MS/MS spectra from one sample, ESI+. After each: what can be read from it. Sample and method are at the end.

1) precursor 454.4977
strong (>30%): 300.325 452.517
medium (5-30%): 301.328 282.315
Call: Ion formula probably C30H64NO+. tR 9.1 min.
Fragment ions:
300.325 C19H42NO+
282.315 C19H40N+

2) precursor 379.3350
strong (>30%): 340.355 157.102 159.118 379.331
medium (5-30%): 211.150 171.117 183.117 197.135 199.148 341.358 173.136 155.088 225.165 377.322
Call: Ion formula C28H43+; adduct and structure open. Class: Steroids and steroid derivatives. tR 9.2 min.
Fragment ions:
225.165 C17H21+
211.150 C16H19+
199.148 C15H19+
183.117 C14H15+
171.117 C13H15+
159.118 C12H15+
157.102 C12H13+

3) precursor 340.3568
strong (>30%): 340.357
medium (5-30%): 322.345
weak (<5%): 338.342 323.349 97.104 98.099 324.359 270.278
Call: Ion formula C22H46NO+; adduct and structure open. A better scan would help confirm this. tR 9.4 min.

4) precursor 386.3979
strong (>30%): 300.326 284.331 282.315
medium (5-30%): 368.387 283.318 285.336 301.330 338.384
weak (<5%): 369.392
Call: Likely formula C24H51NO2 ([M+H]+, ion C24H52NO2+). tR 9.4 min.
Fragment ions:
300.326 C19H42NO+
284.331 C19H42N+
282.315 C19H40N+

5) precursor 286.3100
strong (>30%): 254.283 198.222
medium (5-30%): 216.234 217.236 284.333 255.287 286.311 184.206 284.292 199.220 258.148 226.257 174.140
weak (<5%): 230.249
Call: Ion formula C18H40NO+; adduct and structure open. A better scan would help confirm this. tR 9.1 min.

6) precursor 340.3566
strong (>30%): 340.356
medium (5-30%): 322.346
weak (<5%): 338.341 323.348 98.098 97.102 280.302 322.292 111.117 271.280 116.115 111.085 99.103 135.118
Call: Likely formula C22H45NO ([M+H]+, ion C22H46NO+). tR 9.4 min.
Candidates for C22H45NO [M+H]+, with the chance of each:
2-[[(Z)-icos-11-enyl]amino]ethanol, CCCCCCCCC=CCCCCCCCCCCNCCO 0.27
3-(nonadec-1-enylamino)propan-1-ol, CCCCCCCCCCCCCCCCCC=CNCCCO 0.06
CCCCCCCCCCCCCCCCC1CCC(O)C(C)N1 (in silico) 0.03
other 0.64
Fragment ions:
340.356 precursor
322.346 C22H44N+
280.302 C19H38N+
135.118 C10H15+
111.117 C8H15+
98.098 C6H12N+
97.102 C7H13+

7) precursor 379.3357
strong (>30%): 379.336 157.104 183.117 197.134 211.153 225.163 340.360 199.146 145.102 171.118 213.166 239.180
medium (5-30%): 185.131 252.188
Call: Ion formula C28H43+; adduct and structure open. A better scan would help confirm this. tR 9.1 min.

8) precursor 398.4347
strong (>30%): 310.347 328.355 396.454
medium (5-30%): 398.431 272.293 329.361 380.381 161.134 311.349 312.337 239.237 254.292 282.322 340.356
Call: Ion formula probably C26H56NO+. tR 9.5 min.

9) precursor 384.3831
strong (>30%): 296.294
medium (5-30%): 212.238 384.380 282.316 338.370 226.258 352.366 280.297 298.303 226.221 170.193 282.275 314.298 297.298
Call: Ion formula C24H50NO2+; adduct and structure open. tR 9.0 min.

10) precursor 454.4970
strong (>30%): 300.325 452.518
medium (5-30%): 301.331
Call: Ion formula probably C30H64NO+. tR 9.1 min.
Fragment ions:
300.325 C19H42NO+

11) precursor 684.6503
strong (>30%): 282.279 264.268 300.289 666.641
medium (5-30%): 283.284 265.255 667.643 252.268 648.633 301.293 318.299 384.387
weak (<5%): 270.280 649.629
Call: Tentatively the lipid Cer 42:0;O4 (C42H85NO5, [M+H]+). tR 9.1 min.
Fragment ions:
666.641 C42H84NO4+
648.633 C42H82NO3+
384.387 C24H50NO2+
300.289 C18H38NO2+
282.279 C18H36NO+
270.280 C17H36NO+
265.255 C18H33O+
264.268 C18H34N+
252.268 C17H34N+

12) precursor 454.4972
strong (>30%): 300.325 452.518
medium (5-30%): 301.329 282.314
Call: Ion formula probably C30H64NO+. tR 9.0 min.
Fragment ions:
300.325 C19H42NO+

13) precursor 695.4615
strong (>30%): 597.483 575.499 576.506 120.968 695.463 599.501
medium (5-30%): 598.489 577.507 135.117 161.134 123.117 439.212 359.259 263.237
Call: Ion formula probably C37H69NaO8P+. tR 9.4 min.

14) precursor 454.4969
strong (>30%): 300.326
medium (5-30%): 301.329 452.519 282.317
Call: Ion formula probably C30H64NO+. tR 9.4 min.
Fragment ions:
300.326 C19H42NO+
282.317 C19H40N+

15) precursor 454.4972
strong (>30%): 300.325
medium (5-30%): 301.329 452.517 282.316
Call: Ion formula probably C30H64NO+. tR 9.4 min.
Fragment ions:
300.325 C19H42NO+
282.316 C19H40N+

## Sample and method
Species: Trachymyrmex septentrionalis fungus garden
MS platform: maXis
Method: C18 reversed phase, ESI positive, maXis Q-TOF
Material: fungus garden
Extract: dichloromethane:methanol 2:1
Project: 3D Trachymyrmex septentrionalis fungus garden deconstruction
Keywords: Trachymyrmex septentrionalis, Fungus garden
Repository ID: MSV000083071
